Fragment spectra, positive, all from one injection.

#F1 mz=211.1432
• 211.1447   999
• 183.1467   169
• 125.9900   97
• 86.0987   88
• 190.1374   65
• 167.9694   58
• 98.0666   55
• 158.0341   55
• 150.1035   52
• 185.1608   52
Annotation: Ion C11H19N2O2+, likely [M+H]+ of C11H18N2O2; structure open. Eluted at 5.2 min.

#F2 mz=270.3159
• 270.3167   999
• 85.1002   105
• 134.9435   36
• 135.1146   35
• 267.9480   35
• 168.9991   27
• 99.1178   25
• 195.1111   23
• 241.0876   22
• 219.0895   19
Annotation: Composition C18H40N+; not identified further. Eluted at 5.2 min.

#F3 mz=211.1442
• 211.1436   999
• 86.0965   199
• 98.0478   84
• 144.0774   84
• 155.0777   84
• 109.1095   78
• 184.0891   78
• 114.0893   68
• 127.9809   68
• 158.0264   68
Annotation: Ion C11H19N2O2+, likely [M+H]+ of C11H18N2O2; structure open. Eluted at 5.2 min.

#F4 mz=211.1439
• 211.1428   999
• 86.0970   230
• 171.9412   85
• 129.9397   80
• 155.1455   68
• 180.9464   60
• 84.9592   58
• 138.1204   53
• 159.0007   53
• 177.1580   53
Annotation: Ion C11H19N2O2+, likely [M+H]+ of C11H18N2O2; structure open. Eluted at 5.2 min.

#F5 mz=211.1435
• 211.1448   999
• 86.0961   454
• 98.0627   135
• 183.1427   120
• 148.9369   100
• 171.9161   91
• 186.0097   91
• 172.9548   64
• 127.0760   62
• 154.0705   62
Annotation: Ion C11H19N2O2+, likely [M+H]+ of C11H18N2O2; structure open. Eluted at 5.3 min.

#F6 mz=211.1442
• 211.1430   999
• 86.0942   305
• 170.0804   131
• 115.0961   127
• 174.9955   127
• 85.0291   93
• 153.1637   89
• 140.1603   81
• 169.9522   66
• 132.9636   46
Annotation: Best ion formula, uncertain: C11H19N2O2+. Eluted at 5.3 min.

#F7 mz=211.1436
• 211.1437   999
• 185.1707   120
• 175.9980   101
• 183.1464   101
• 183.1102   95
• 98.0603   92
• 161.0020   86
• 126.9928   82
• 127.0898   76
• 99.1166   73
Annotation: Best ion formula, uncertain: C11H19N2O2+. Eluted at 5.3 min.

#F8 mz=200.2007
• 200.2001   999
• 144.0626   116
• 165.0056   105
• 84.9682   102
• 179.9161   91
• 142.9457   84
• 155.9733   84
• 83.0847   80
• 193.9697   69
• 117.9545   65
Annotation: Composition C12H26NO+; not identified further. A better scan would help confirm this. Eluted at 5.4 min.

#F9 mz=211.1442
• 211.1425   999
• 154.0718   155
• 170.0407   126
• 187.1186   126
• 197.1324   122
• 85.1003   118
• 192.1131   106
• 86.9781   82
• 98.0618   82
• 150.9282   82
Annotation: Ion C11H19N2O2+, likely [M+H]+ of C11H18N2O2; structure open. Eluted at 5.4 min.

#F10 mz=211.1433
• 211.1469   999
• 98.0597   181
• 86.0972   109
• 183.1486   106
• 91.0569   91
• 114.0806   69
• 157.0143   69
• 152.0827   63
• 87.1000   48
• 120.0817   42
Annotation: Losses from the precursor: CO to 183.1486. By mass alone: 86.0972 C5H12N+. Formula candidates: C11H19N2O2+, score 0.32. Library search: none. Eluted at 5.4 min.

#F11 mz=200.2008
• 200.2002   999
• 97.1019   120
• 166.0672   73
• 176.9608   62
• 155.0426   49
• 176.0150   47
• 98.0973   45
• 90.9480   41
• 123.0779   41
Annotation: Ion C12H26NO+, likely [M+H]+ of C12H25NO; structure open. Eluted at 5.5 min.

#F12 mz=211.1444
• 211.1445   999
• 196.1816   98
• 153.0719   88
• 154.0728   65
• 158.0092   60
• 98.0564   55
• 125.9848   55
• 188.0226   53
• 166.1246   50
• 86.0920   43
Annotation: Composition C11H19N2O2+; not identified further. A better scan would help confirm this. Eluted at 5.5 min.

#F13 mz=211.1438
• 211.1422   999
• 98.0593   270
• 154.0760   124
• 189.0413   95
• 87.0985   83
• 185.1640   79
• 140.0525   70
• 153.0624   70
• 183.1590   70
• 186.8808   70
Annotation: Tentatively Cyclo(proline-leucine), CC(C)CC1NC(=O)C2CCCN2C1=O or a related isomer (C11H18N2O2, [M+H]+). Eluted at 5.6 min.

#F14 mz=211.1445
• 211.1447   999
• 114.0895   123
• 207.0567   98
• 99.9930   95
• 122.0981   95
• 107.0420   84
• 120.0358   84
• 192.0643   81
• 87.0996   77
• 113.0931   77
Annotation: Composition C11H19N2O2+; not identified further. A better scan would help confirm this. Eluted at 5.6 min.

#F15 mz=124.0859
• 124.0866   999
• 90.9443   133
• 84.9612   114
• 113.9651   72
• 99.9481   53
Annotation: Composition C6H10N3+; not identified further. A better scan would help confirm this. Eluted at 5.9 min.

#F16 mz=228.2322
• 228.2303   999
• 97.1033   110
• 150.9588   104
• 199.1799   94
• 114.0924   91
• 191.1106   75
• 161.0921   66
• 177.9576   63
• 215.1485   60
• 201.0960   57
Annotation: Best ion formula, uncertain: C14H30NO+. Eluted at 6.2 min.

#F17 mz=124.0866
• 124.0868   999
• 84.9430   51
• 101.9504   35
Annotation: Composition C6H10N3+; not identified further. A better scan would help confirm this. Eluted at 6.9 min.

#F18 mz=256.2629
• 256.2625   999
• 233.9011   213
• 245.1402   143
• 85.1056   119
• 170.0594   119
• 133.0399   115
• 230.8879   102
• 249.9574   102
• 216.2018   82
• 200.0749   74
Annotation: Best ion formula, uncertain: C16H34NO+. A better scan would help confirm this. Eluted at 7.0 min.

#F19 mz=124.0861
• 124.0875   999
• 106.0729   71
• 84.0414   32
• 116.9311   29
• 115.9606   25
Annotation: Best ion formula, uncertain: C6H10N3+. Eluted at 7.5 min.

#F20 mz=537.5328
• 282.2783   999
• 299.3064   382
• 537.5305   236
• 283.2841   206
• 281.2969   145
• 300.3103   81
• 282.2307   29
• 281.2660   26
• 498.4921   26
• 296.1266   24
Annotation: Tentatively N-[2-(hexadecanoylamino)ethyl]hexadecanamide, CCCCCCCCCCCCCCCC(=O)NCCNC(=O)CCCCCCCCCCCCCCC or a related isomer (C34H68N2O2, [M+H]+). Likely class: Fatty Acyls. Estimated probability 0.67. Eluted at 7.5 min.
Structure candidates for C34H68N2O2 [M+H]+, most likely first: 0.67 N-[2-(hexadecanoylamino)ethyl]hexadecanamide, CCCCCCCCCCCCCCCC(=O)NCCNC(=O)CCCCCCCCCCCCCCC; 0.33 none of these
Peak formulas, by exact mass: 537.5305: precursor; 299.3064: C18H39N2O+; 282.2783: C18H36NO+

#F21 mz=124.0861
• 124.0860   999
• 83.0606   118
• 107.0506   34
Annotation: Best ion formula, uncertain: C6H10N3+. A better scan would help confirm this. Estimated probability 0.87. Eluted at 7.5 min.
Peak formulas, by exact mass: 124.0860: precursor; 83.0606: C4H7N2+ loss of C2H3N

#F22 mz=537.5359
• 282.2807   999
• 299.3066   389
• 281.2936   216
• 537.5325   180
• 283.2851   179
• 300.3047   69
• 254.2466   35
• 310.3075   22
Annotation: Composition C34H69N2O2+; not identified further. Eluted at 7.5 min.

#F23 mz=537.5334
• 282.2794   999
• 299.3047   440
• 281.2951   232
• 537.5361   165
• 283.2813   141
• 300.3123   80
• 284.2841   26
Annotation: Tentatively N-[2-(hexadecanoylamino)ethyl]hexadecanamide, CCCCCCCCCCCCCCCC(=O)NCCNC(=O)CCCCCCCCCCCCCCC or a related isomer (C34H68N2O2, [M+H]+). Likely class: Fatty Acyls. Estimated probability 0.68. Eluted at 7.5 min.
Structure candidates for C34H68N2O2 [M+H]+, most likely first: 0.68 N-[2-(hexadecanoylamino)ethyl]hexadecanamide, CCCCCCCCCCCCCCCC(=O)NCCNC(=O)CCCCCCCCCCCCCCC; 0.32 none of these
Peak formulas, by exact mass: 537.5361: precursor; 299.3047: C18H39N2O+; 282.2794: C18H36NO+; 281.2951: C18H37N2+

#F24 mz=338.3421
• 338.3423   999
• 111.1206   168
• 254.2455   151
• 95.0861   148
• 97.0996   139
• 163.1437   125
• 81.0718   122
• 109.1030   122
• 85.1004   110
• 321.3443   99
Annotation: Composition C22H44NO+; not identified further. Eluted at 7.8 min.

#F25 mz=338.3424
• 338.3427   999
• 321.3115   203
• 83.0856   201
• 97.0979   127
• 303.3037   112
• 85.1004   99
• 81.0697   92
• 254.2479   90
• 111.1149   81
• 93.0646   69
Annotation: Likely the lipid FA 22:1 amide (C22H43NO, [M+H]+). Eluted at 7.8 min.

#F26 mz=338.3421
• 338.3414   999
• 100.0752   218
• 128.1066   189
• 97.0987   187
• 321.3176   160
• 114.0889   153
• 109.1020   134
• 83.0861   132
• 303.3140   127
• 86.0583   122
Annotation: A weak lead: FA 22:1 amide, C22H43NO, [M+H]+. Eluted at 7.8 min.

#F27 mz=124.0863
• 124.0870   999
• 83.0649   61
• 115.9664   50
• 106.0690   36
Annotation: Best ion formula, uncertain: C6H10N3+. Eluted at 7.8 min.

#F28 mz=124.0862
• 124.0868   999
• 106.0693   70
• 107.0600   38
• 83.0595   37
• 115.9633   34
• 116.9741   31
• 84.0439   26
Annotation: Composition C6H10N3+; not identified further. A better scan would help confirm this. Eluted at 7.9 min.

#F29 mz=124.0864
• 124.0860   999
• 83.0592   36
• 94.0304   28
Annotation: Composition C6H10N3+; not identified further. A better scan would help confirm this. Estimated probability 0.98. Eluted at 7.9 min.
Peak formulas, by exact mass: 124.0860: precursor; 83.0592: C4H7N2+ loss of C2H3N

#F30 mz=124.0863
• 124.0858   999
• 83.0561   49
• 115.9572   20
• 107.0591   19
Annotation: Composition C6H10N3+; not identified further. A better scan would help confirm this. Eluted at 8.1 min.

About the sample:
Source given for the study: Homo sapiens
MS platform: maXis
Sample: strain: Lactobacillus gasseri MV-22; method: C18 reverse phase, positive ESI, maXis Impact HD; material: culture supernatant; medium: reinforced clostridial medium; setting: aerobic; extract: SPE, 100% methanol elution
Project: HMP cultures full set
